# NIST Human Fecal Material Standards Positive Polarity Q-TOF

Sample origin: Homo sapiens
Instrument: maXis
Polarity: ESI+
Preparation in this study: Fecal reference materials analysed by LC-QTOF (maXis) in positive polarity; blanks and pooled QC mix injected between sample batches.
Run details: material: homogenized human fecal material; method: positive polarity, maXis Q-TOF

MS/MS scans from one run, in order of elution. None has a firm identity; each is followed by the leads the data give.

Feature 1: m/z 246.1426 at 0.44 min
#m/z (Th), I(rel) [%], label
72.0794, 34, C4H10N+
84.0425, 80, C4H6NO+
84.0790, 48, C5H10N+
85.0380, 27, C3H5N2O+
86.0949, 61, C5H12N+
87.0529, 18, 
96.0788, 23, C6H10N+
98.0212, 22, 
100.0739, 38, C5H10NO+
110.0213, 69, C5H4NO2+
113.1054, 50, C6H13N2+
118.0833, 19, 
124.0369, 28, C6H6NO2+
141.0997, 100, C7H13N2O+
155.1163, 22, C8H15N2O+ (loss of C2H5NO3)
166.0836, 58, C9H12NO2+ (loss of CH8N2O2)
183.1101, 43, C9H15N2O2+ (loss of CH5NO2)
187.1074, 17, 
Annotation: [M+H]+ of C10H19N3O4; a weak lead is Asn-Leu, CC(C)CC(NC(=O)C(N)CC(N)=O)C(=O)O or something close to it. Likely class: Carboxylic acids and derivatives.
Structure candidates for C10H19N3O4 [M+H]+, most likely first: 55% Asn-Leu, CC(C)CC(NC(=O)C(N)CC(N)=O)C(=O)O; 45% not listed

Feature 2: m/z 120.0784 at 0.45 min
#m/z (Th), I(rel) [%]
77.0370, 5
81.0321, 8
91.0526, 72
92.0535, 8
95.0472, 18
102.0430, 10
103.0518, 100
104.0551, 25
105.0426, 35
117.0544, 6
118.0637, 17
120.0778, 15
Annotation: Neutral losses: NH3 to 103.0518. Small ions: 118.0637 C8H8N+, 91.0526 C7H7+, 77.0370 C6H5+. Possible markers: 91.0526 (benzyl or tropylium).

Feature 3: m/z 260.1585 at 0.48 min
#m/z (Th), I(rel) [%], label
83.0588, 19, C4H7N2+
84.0428, 100, C4H6NO+
84.0791, 23, C5H10N+
86.0949, 82, C5H12N+
102.0521, 6, 
120.0785, 9, 
129.0628, 21, 
129.0997, 5, C6H13N2O+
130.0831, 8, 
132.1000, 35, C6H14NO2+
152.1060, 5, C9H14NO+
160.0842, 7, C9H10N3+
168.1357, 9, C10H18NO+ (loss of CH4N2O3)
169.1349, 5, 
196.1413, 20, C10H18N3O+ (loss of CH2O2 + H2O)
197.1268, 43, C10H17N2O2+ (loss of CH5NO2)
214.1425, 7, 
242.1484, 26, C11H20N3O3+ (loss of H2O)
Annotation: [M+H]+ of C11H21N3O4; a weak lead is Gln-Leu, CC(C)CC(NC(=O)C(N)CCC(N)=O)C(=O)O or something close to it.
Structure candidates for C11H21N3O4 [M+H]+, most likely first: 53% Gln-Leu, CC(C)CC(NC(=O)C(N)CCC(N)=O)C(=O)O; 5% Gln-Ile, CCC(C)C(NC(=O)C(N)CCC(N)=O)C(=O)O; 42% not listed

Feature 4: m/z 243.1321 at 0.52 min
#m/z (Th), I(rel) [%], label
70.0634, 22, C4H8N+
84.0423, 92, 
84.0791, 56, C5H10N+
86.0946, 98, C5H12N+
87.0535, 20, C3H7N2O+
98.0213, 19, 
100.0732, 20, 
110.0215, 82, C5H4NO2+
110.0688, 27, 
113.1048, 51, 
120.0782, 18, 
124.0368, 19, C6H6NO2+
127.0477, 80, C5H7N2O2+
141.0995, 100, 
164.0787, 23, 
166.0835, 52, C9H12NO2+ (loss of C2H7NO2)
197.1255, 18, C10H17N2O2+ (loss of CH2O2)
210.0835, 26, 
Annotation: Composition C11H19N2O4+; not identified further. This scan alone may not settle the call.

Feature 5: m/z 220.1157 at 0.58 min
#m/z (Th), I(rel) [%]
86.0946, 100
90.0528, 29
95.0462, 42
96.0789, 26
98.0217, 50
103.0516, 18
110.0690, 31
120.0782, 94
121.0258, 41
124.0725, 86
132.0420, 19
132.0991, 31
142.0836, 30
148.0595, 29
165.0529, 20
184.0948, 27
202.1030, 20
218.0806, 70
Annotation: Composition C9H18NO5+; not identified further. This scan alone may not settle the call.

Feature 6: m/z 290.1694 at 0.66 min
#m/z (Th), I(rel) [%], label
72.0791, 23, C4H10N+
74.0595, 14, C3H8NO+
84.0789, 31, C5H10N+
86.0581, 20, C4H8NO+
86.0944, 100, C5H12N+
96.0418, 24, 
98.0943, 16, C6H12N+
110.0685, 23, 
113.0684, 25, 
120.0782, 17, 
126.0884, 27, 
129.0998, 20, C6H13N2O+
131.0786, 30, 
132.0994, 17, C6H14NO2+
143.1157, 21, C7H15N2O+
144.1000, 46, C7H14NO2+
159.0896, 14, C10H11N2+
173.1255, 26, C8H17N2O2+
Annotation: Ion C12H24N3O5+, likely [M+H]+ of C12H23N3O5; structure open.

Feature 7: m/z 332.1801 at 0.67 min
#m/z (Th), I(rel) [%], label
84.0423, 21, C4H6NO+
84.0790, 21, C5H10N+
86.0946, 100, C5H12N+
102.0529, 15, C4H8NO2+
110.0682, 14, 
116.0675, 12, 
120.0781, 26, 
129.0989, 20, 
130.0829, 11, 
132.0982, 12, 
157.0581, 11, C6H9N2O3+
157.1306, 16, C8H17N2O+
166.0847, 13, C9H12NO2+
185.1620, 17, C10H21N2O+
187.1055, 12, C8H15N2O3+
187.1432, 14, C9H19N2O2+
197.1265, 21, C10H17N2O2+
215.1380, 29, C10H19N2O3+
Annotation: Ion formula probably C14H26N3O6+.
Structure candidates for C14H25N3O6 [M+H]+, most likely first: 6% Ile-Glu-Ala, CCC(C)C(N)C(=O)NC(CCC(=O)O)C(=O)NC(C)C(=O)O; 6% Ile-Ala-Glu, CCC(C)C(N)C(=O)NC(C)C(=O)NC(CCC(=O)O)C(=O)O; 88% not listed

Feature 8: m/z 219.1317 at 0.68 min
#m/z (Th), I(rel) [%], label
72.0798, 31, C4H10N+
84.0801, 16, C5H10N+
86.0942, 98, 
108.0424, 12, C6H6NO+
110.0676, 22, 
111.0891, 18, 
119.0348, 16, C7H5NO+•
120.0761, 19, 
124.0743, 18, C7H10NO+ (loss of C2H9NO3)
130.0603, 16, 
132.1003, 25, C6H14NO2+ (loss of C3H5NO2)
133.0731, 13, 
134.0577, 100, C8H8NO+ (loss of CH11NO3)
148.0606, 15, 
156.0854, 12, 
159.0896, 12, 
173.1269, 13, C8H17N2O2+ (loss of CH2O2)
217.0934, 19, 
Annotation: Ion C9H19N2O4+, likely [M+H]+ of C9H18N2O4; structure open. This scan alone may not settle the call.
Structure candidates for C9H18N2O4 [M+H]+, most likely first: 13% Ser-Ile, CCC(C)C(NC(=O)C(N)CO)C(=O)O; 9% Serylleucine, CC(C)CC(NC(=O)C(N)CO)C(=O)O; 78% not listed

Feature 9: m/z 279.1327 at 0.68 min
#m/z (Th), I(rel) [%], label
70.0640, 6, C4H8N+
84.0795, 7, C5H10N+
86.0951, 4, 
91.0519, 20, 
103.0516, 4, 
110.0692, 6, 
116.0686, 11, C5H10NO2+
119.0465, 16, 
120.0781, 13, 
123.0781, 3, 
129.1002, 6, C6H13N2O+
130.0844, 3, 
136.0735, 100, C8H10NO+
137.0759, 9, 
146.0572, 5, 
175.0848, 6, C10H11N2O+
200.0685, 5, C12H10NO2+ (loss of C2H9NO2)
279.1368, 3, 
Annotation: [M+H]+ of C14H18N2O4; a weak lead is tyrosyl-proline, NC(Cc1ccc(O)cc1)C(=O)N1CCCC1C(=O)O or something close to it.
Structure candidates for C14H18N2O4 [M+H]+, most likely first: 63% tyrosyl-proline, NC(Cc1ccc(O)cc1)C(=O)N1CCCC1C(=O)O; 4% NC(Cc1ccccc1)C(=O)N1CC(O)CC1C(=O)O; 33% not listed

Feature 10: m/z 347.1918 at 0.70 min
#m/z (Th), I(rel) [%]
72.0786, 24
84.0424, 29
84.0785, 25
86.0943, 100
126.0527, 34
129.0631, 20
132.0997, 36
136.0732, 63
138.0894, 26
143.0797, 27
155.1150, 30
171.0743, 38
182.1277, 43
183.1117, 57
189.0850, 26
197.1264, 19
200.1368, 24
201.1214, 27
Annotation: Small ions: 143.0797 C6H11N2O2+.

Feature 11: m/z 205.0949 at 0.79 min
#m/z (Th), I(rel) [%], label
91.0519, 8, 
115.0518, 20, C9H7+ (loss of C2H6N2O2)
116.0566, 3, 
117.0565, 14, C8H7N+•
118.0628, 100, C8H8N+ (loss of C3H5NO2)
119.0659, 7, 
130.0628, 19, C9H8N+ (loss of C2H5NO2)
132.0782, 31, C9H10N+ (loss of C2H3NO2)
142.0626, 27, C10H8N+ (loss of CH5NO2)
143.0702, 50, C10H9N+•
144.0778, 46, 
145.0812, 4, 
146.0576, 92, C9H8NO+ (loss of C2H5NO)
147.0607, 9, 
155.0582, 4, 
159.0891, 18, C10H11N2+ (loss of CH2O2)
170.0574, 18, C11H8NO+ (loss of H2O + NH3)
188.0679, 13, C11H10NO2+ (loss of NH3)
Annotation: Likely Tryptophan, NC(Cc1c[nH]c2ccccc12)C(=O)O or a close isomer (C11H12N2O2, [M+H]+). Likely class: Indoles and derivatives.
Structure candidates for C11H12N2O2 [M+H]+, most likely first: 36% Tryptophan, NC(Cc1c[nH]c2ccccc12)C(=O)O; 64% not listed

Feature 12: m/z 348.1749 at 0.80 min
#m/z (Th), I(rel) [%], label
84.0425, 40, C4H6NO+
86.0947, 49, C5H12N+
102.0528, 48, C4H8NO2+
120.0779, 40, 
126.0522, 84, 
129.0640, 23, C5H9N2O2+
132.0997, 33, C6H14NO2+
136.0732, 37, C8H10NO+
138.0883, 24, 
144.0629, 40, C6H10NO3+
146.0576, 30, C9H8NO+
154.0469, 31, 
171.0741, 38, C7H11N2O3+
183.1113, 40, C9H15N2O2+
188.0685, 70, C11H10NO2+
189.0850, 100, C7H13N2O4+
197.1263, 28, C10H17N2O2+
201.1213, 60, C9H17N2O3+
Annotation: Ion C14H26N3O7+, likely [M+H]+ of C14H25N3O7; structure open.
Structure candidates for C14H25N3O7 [M+H]+, most likely first: 15% Ser-Glu-Ile, CCC(C)C(NC(=O)C(CCC(=O)O)NC(=O)C(N)CO)C(=O)O; 7% Ser-Glu-Leu, CC(C)CC(NC(=O)C(CCC(=O)O)NC(=O)C(N)CO)C(=O)O; 78% not listed

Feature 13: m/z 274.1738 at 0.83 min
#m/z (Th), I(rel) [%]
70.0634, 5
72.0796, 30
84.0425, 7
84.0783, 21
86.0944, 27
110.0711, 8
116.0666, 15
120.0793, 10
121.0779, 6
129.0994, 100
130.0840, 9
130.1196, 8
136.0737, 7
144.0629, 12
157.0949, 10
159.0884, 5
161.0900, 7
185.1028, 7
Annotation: Ion C12H24N3O4+, likely [M+H]+ of C12H23N3O4; structure open.

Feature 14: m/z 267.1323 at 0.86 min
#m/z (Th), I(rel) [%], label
74.0583, 12, C3H8NO+
84.0781, 16, 
86.0957, 8, C5H12N+
103.0534, 11, C8H7+
110.0681, 13, 
119.0461, 10, 
120.0775, 100, 
122.0686, 69, 
129.1003, 12, C6H13N2O+
136.0735, 29, C8H10NO+
140.0681, 8, C7H10NO2+
144.0450, 19, 
152.0762, 10, 
163.0375, 14, C9H7O3+
165.0986, 11, 
166.0848, 17, C9H12NO2+
207.0631, 12, C11H11O4+ (loss of C2H8N2)
265.1538, 16, 
Annotation: [M+H]+ of C13H18N2O4; a weak lead is H-Thr-Phe-OH, CC(O)C(N)C(=O)NC(Cc1ccccc1)C(=O)O or something close to it.
Structure candidates for C13H18N2O4 [M+H]+, most likely first: 24% H-Thr-Phe-OH, CC(O)C(N)C(=O)NC(Cc1ccccc1)C(=O)O; 76% not listed

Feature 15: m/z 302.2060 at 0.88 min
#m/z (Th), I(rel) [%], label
70.0630, 13, 
72.0794, 51, C4H10N+
84.0794, 29, C5H10N+
86.0948, 100, C5H12N+
100.0741, 14, C5H10NO+
110.0691, 11, C5H8N3+
114.0894, 17, C6H12NO+
116.0688, 24, C5H10NO2+
129.0999, 20, C6H13N2O+
132.0978, 15, 
142.0839, 66, C7H12NO2+
144.0781, 9, C10H10N+
145.0969, 13, 
146.0592, 12, C9H8NO+
159.1102, 82, C7H15N2O2+
185.1618, 19, C10H21N2O+
187.1041, 23, 
203.1353, 12, C9H19N2O3+ (loss of C5H9NO)
Annotation: Ion formula probably C14H28N3O4+.
Structure candidates for C14H27N3O4 [M+H]+, most likely first: 5% Leu-Val-Ala, CC(C)CC(N)C(=O)NC(C(=O)NC(C)C(=O)O)C(C)C; 4% Gly-Ile-Ile, CCC(C)C(NC(=O)C(NC(=O)CN)C(C)CC)C(=O)O; 3% Leu-Ala-Val, CC(C)CC(N)C(=O)NC(C)C(=O)NC(C(=O)O)C(C)C; 3% Val-Ala-Ile, CCC(C)C(NC(=O)C(C)NC(=O)C(N)C(C)C)C(=O)O; 85% not listed

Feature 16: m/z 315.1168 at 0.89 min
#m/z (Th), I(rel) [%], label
72.0792, 27, C4H10N+
84.0797, 42, C5H10N+
86.0947, 53, C5H12N+
110.0679, 24, 
116.0683, 31, C5H10NO2+
129.1000, 30, C6H13N2O+
132.0993, 25, C6H14NO2+
136.0727, 66, 
141.0637, 27, C6H9N2O2+
162.0754, 26, 
165.0627, 22, 
173.1259, 60, 
191.0793, 23, C10H11N2O2+
207.0710, 23, 
211.0697, 29, C9H11N2O4+
219.0741, 41, C11H11N2O3+ (loss of C2H8O4)
239.1005, 27, C11H15N2O4+ (loss of C2H4O3)
265.0798, 100, C12H13N2O5+ (loss of CH6O2)
Annotation: Ion C13H19N2O7+, likely [M+H]+ of C13H18N2O7; structure open. This scan alone may not settle the call.

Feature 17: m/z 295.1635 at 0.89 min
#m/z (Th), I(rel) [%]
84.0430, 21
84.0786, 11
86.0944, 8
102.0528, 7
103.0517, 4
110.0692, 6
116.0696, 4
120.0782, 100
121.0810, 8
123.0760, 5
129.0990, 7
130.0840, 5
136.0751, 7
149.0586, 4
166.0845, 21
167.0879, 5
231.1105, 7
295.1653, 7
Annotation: Composition C15H23N2O4+; not identified further. This scan alone may not settle the call.

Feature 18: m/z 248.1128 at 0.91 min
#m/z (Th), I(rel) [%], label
84.0789, 19, C5H10N+
86.0946, 22, 
110.0679, 16, 
120.0772, 11, 
130.0639, 16, C9H8N+
158.0584, 10, 
160.0725, 21, C8H8N4+•
189.0981, 12, C9H11N5+•
202.0709, 50, C9H8N5O+ (loss of C2H6O)
203.0761, 14, 
214.0681, 21, 
215.0786, 56, C10H9N5O+•
216.0816, 12, 
217.0942, 60, C10H11N5O+•
218.0993, 15, 
230.1019, 93, C11H12N5O+ (loss of H2O)
231.1050, 13, 
248.1128, 100, 
Annotation: Ion formula probably C11H14N5O2+.
Structure candidates for C11H13N5O2 [M+H]+, most likely first: 13% CC(CO)c1cn2c3nc[nH]c3c(=O)n(C)c2n1 (in silico); 87% not listed

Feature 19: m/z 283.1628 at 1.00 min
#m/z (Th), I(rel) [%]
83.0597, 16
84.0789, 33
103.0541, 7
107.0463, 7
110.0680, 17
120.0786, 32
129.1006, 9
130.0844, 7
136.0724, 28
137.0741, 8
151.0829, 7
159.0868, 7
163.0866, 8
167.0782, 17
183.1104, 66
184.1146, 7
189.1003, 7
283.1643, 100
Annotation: Small ions: 84.0789 C5H10N+, 83.0597 C4H7N2+. Possible markers: 84.0789 (lysine or pipecolate immonium). Tentative formulas, best first: C14H23N2O4+ (70% of fragment height).

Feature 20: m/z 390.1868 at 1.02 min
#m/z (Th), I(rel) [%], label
72.0799, 17, C4H10N+
84.0430, 85, C4H6NO+
84.0795, 17, C5H10N+
86.0941, 72, 
102.0533, 100, C4H8NO2+
129.0632, 41, C5H9N2O2+
129.1009, 20, C6H13N2O+
132.0997, 82, C6H14NO2+
141.0635, 17, C6H9N2O2+
167.0796, 67, C8H11N2O2+
168.0623, 24, 
195.0739, 47, C9H11N2O3+
197.1274, 64, C10H17N2O2+
212.0997, 24, C9H14N3O3+
213.0855, 36, C9H13N2O4+
231.0967, 68, 
241.0834, 25, C15H13O3+
243.1326, 56, C11H19N2O4+
Annotation: [M+H]+ of C16H27N3O8; a weak lead is Glu-Glu-Ile, CCC(C)C(NC(=O)C(CCC(=O)O)NC(=O)C(N)CCC(=O)O)C(=O)O or something close to it.
Structure candidates for C16H27N3O8 [M+H]+, most likely first: 11% Glu-Glu-Ile, CCC(C)C(NC(=O)C(CCC(=O)O)NC(=O)C(N)CCC(=O)O)C(=O)O; 8% Glu-Glu-Leu, CC(C)CC(NC(=O)C(CCC(=O)O)NC(=O)C(N)CCC(=O)O)C(=O)O; 81% not listed

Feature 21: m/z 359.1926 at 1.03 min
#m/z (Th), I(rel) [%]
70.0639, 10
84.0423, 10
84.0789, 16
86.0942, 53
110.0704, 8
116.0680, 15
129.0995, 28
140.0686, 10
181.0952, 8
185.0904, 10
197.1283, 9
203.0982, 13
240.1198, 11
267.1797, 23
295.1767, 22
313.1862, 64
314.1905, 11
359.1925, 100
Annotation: Neutral losses: CH2O2 to 313.1862. Small ions: 84.0789 C5H10N+, 70.0639 C4H8N+. Possible markers: 84.0789 (lysine or pipecolate immonium), 70.0639 (proline immonium).

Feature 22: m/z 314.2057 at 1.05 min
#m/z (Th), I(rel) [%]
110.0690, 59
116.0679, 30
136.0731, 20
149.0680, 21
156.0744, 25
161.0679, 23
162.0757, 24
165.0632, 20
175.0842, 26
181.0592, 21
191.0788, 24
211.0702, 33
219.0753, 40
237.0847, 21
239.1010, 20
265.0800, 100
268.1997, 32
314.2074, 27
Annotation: Composition C15H28N3O4+; not identified further. This scan alone may not settle the call.

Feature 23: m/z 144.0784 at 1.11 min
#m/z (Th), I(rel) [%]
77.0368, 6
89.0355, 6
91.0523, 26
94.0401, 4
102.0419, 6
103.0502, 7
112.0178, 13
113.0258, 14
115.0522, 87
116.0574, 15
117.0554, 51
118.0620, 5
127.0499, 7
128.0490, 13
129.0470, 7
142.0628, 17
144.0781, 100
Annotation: Small ions: 142.0628 C10H8N+, 128.0490 C9H6N+, 115.0522 C9H7+.

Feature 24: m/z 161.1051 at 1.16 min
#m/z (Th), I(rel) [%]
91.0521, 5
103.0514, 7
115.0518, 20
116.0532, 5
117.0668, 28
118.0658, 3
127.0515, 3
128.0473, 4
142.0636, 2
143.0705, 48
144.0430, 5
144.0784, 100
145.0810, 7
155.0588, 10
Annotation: Neutral losses: NH3 to 144.0784. Small ions: 144.0784 C10H10N+.

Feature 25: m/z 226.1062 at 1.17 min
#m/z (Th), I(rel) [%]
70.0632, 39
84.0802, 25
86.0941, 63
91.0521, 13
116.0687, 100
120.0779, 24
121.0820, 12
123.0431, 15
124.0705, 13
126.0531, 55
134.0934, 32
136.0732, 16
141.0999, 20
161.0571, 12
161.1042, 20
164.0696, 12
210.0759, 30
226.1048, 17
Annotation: Composition C11H16NO4+; not identified further. This scan alone may not settle the call.
